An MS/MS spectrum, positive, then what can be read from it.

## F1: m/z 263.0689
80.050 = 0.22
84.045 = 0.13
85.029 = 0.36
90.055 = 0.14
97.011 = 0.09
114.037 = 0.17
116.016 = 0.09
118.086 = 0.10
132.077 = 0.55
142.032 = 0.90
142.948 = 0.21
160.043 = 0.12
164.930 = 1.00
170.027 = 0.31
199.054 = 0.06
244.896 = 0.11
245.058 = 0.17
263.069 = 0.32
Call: By mass alone: 118.086 C5H12NO2+, 90.055 C3H8NO2+, 85.029 C4H5O2+, 84.045 C4H6NO+, 80.050 C5H6N+. Elutes at 0.5 min.

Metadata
Organism or sample type: Golden Syrian hamster
MS platform: Q Exactive Plus
Sample: health: uninfected; material: gut; method: C8 column, positive mode, Q Exactive Plus; treatment: no antibiotics
Data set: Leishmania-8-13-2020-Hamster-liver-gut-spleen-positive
